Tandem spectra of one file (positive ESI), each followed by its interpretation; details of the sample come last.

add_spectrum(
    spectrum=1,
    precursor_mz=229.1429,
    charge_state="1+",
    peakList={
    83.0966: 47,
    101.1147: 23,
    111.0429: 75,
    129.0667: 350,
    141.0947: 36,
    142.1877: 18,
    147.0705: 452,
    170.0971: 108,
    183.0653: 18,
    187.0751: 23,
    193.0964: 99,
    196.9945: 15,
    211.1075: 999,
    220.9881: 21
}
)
Tentative composition C12H21O4+. This scan alone may not settle the call. Some main peaks are unassigned, so the spectrum may be mixed. RT = 7.8 min

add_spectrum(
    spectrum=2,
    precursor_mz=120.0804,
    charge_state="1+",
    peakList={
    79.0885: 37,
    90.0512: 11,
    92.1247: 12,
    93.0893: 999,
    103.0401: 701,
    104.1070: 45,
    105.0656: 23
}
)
Tentative composition C8H10N+. This scan alone may not settle the call. Some main peaks are unassigned, so the spectrum may be mixed. RT = 7.8 min

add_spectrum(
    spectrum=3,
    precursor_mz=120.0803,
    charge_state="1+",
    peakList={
    74.0695: 48,
    77.1028: 12,
    89.0299: 39,
    93.0562: 999,
    102.1227: 60,
    103.0529: (545, "C8H7+ (NH3 lost)"),
    104.1402: 33
}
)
Tentative composition C8H10N+. This scan alone may not settle the call. Confidence 0.74. RT = 7.9 min

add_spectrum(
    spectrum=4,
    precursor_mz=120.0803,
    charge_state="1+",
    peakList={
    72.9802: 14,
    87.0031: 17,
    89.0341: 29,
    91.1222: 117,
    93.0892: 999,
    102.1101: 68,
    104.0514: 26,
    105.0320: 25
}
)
Tentative composition C8H10N+. This scan alone may not settle the call. Some main peaks are unassigned, so the spectrum may be mixed. RT = 7.9 min

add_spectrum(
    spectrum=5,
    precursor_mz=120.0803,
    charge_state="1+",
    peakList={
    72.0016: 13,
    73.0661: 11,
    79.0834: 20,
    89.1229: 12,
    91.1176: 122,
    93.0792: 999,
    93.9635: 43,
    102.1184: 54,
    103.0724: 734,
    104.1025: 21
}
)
Tentative composition C8H10N+. This scan alone may not settle the call. Some main peaks are unassigned, so the spectrum may be mixed. RT = 7.9 min

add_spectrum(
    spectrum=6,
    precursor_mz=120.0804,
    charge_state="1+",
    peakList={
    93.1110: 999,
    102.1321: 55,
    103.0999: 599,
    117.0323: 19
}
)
Tentative composition C8H10N+. Some main peaks are unassigned, so the spectrum may be mixed. RT = 8.0 min

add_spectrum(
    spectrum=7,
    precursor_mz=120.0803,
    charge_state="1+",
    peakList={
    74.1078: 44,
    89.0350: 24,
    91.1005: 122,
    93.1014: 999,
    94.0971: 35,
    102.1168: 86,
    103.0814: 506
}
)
Tentative composition C8H10N+. This scan alone may not settle the call. Some main peaks are unassigned, so the spectrum may be mixed. RT = 8.1 min

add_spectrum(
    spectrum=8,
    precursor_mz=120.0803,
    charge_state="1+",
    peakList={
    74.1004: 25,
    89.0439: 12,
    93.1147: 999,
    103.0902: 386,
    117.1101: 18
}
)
Tentative composition C8H10N+. This scan alone may not settle the call. Some main peaks are unassigned, so the spectrum may be mixed. RT = 8.1 min

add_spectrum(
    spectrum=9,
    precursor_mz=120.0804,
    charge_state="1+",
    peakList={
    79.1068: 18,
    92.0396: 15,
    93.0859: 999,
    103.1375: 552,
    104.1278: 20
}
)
Tentative composition C8H10N+. This scan alone may not settle the call. Some main peaks are unassigned, so the spectrum may be mixed. RT = 8.1 min

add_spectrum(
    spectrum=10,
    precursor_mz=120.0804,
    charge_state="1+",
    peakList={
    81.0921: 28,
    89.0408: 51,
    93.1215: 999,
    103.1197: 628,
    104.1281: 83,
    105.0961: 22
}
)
Tentative composition C8H10N+. This scan alone may not settle the call. Some main peaks are unassigned, so the spectrum may be mixed. RT = 8.1 min

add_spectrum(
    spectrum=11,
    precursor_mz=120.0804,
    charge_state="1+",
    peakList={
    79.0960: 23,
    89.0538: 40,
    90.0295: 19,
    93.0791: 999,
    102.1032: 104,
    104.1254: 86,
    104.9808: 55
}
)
Tentative composition C8H10N+. This scan alone may not settle the call. Some main peaks are unassigned, so the spectrum may be mixed. RT = 8.1 min

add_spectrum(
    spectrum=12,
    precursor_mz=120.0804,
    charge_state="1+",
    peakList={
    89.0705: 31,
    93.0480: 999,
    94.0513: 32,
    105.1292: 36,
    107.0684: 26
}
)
Tentative composition C8H10N+. This scan alone may not settle the call. Some main peaks are unassigned, so the spectrum may be mixed. RT = 8.2 min

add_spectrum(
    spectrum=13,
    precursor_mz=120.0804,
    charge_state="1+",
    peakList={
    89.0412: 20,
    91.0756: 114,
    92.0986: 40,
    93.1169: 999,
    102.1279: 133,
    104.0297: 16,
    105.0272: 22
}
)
Tentative composition C8H10N+. This scan alone may not settle the call. Some main peaks are unassigned, so the spectrum may be mixed. RT = 8.2 min

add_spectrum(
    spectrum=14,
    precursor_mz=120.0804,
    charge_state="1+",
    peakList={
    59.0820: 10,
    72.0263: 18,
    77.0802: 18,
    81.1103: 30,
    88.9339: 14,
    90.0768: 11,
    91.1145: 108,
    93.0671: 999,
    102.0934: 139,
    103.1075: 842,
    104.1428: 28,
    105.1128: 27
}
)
Tentative composition C8H10N+. This scan alone may not settle the call. Some main peaks are unassigned, so the spectrum may be mixed. RT = 8.2 min

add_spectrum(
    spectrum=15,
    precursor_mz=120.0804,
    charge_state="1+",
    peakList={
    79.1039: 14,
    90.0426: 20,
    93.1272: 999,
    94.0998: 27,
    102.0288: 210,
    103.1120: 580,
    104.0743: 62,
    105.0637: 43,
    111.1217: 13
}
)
Tentative composition C8H10N+. This scan alone may not settle the call. Some main peaks are unassigned, so the spectrum may be mixed. RT = 8.2 min

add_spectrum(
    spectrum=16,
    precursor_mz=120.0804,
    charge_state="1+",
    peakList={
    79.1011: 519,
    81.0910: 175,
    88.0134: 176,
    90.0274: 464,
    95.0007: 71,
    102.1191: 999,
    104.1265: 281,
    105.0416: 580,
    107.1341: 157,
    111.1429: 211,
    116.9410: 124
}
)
Tentative composition C8H10N+. This scan alone may not settle the call. Some main peaks are unassigned, so the spectrum may be mixed. RT = 8.2 min

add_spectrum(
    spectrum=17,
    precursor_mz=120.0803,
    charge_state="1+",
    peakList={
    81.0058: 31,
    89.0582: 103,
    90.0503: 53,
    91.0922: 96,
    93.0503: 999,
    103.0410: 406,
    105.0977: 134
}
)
Tentative composition C8H10N+. This scan alone may not settle the call. Some main peaks are unassigned, so the spectrum may be mixed. RT = 8.2 min

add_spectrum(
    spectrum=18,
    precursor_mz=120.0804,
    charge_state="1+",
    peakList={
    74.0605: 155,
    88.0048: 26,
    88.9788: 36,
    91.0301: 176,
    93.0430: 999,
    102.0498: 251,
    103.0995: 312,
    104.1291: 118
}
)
Tentative composition C8H10N+. This scan alone may not settle the call. Some main peaks are unassigned, so the spectrum may be mixed. RT = 8.3 min

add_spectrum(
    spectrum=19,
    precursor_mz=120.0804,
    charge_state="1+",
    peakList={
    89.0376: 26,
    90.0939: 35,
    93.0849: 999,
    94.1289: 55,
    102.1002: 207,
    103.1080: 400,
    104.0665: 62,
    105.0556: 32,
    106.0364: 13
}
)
Tentative composition C8H10N+. This scan alone may not settle the call. Some main peaks are unassigned, so the spectrum may be mixed. RT = 8.3 min

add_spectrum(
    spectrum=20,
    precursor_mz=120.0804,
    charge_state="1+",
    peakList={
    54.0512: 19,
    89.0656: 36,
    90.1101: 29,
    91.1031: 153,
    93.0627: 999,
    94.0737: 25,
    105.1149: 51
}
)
Tentative composition C8H10N+. This scan alone may not settle the call. Some main peaks are unassigned, so the spectrum may be mixed. RT = 8.3 min

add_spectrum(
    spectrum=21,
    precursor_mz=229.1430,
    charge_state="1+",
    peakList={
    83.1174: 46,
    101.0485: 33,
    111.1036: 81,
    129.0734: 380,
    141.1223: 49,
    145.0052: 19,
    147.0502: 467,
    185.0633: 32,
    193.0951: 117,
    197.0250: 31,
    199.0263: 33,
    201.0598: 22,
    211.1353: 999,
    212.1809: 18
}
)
Tentative composition C12H21O4+. This scan alone may not settle the call. RT = 8.3 min

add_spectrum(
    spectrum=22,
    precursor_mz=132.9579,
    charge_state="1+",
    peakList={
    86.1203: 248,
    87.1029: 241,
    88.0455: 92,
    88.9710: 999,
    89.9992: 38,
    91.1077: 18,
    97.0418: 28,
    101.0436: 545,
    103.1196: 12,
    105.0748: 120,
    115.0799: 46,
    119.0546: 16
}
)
Reads as inorganic or metal-containing ion. This scan alone may not settle the call. Confidence 0.72. RT = 8.3 min

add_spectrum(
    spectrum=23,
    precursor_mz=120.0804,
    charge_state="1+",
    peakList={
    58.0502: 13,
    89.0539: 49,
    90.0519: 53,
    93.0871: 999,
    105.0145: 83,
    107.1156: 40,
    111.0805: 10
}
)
Tentative composition C8H10N+. This scan alone may not settle the call. Some main peaks are unassigned, so the spectrum may be mixed. RT = 8.3 min

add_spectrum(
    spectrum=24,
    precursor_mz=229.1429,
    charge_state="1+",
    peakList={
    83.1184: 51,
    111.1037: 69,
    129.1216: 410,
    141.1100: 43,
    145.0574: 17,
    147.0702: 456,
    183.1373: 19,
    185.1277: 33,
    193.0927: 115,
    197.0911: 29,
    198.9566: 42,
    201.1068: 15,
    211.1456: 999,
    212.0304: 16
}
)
Ion formula C12H21O4+; adduct and structure open. This scan alone may not settle the call. Some main peaks are unassigned, so the spectrum may be mixed. RT = 8.3 min

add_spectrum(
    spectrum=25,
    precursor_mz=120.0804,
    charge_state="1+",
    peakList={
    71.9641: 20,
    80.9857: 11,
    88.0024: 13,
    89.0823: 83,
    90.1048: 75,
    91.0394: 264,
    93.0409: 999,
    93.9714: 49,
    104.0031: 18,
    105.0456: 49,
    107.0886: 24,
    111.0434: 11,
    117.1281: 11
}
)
Tentative composition C8H10N+. This scan alone may not settle the call. Some main peaks are unassigned, so the spectrum may be mixed. RT = 8.3 min

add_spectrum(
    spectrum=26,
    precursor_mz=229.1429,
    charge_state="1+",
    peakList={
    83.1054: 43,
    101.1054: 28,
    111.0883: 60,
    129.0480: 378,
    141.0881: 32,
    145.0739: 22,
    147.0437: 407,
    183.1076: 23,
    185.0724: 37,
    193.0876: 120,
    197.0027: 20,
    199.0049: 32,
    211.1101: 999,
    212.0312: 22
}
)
Tentative composition C12H21O4+. This scan alone may not settle the call. Some main peaks are unassigned, so the spectrum may be mixed. RT = 8.3 min

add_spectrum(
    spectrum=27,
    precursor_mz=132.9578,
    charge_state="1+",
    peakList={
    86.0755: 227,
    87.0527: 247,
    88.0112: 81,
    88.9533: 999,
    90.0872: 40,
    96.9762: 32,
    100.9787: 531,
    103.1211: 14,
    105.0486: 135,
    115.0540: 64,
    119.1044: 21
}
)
Reads as inorganic or metal-containing ion. This scan alone may not settle the call. Confidence 0.56. RT = 8.3 min

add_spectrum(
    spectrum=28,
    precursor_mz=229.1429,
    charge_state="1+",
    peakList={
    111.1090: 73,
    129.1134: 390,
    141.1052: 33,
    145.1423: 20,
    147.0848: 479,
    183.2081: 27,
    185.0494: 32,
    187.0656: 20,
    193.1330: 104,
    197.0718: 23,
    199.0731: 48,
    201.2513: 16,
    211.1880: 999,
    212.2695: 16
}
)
Tentative composition C12H21O4+. This scan alone may not settle the call. Some main peaks are unassigned, so the spectrum may be mixed. RT = 8.3 min

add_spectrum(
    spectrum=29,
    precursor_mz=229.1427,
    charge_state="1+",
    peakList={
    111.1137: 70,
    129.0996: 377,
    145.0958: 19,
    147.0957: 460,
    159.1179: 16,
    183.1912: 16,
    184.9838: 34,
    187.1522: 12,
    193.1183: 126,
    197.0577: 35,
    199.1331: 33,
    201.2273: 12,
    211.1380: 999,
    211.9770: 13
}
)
Tentative composition C12H21O4+. This scan alone may not settle the call. Some main peaks are unassigned, so the spectrum may be mixed. RT = 8.4 min

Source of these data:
Organism or sample type: Homo sapiens
Mass spectrometer: LTQ Orbitrap Velos (Thermo Scientific)
Run details: material: maternal plasma
Data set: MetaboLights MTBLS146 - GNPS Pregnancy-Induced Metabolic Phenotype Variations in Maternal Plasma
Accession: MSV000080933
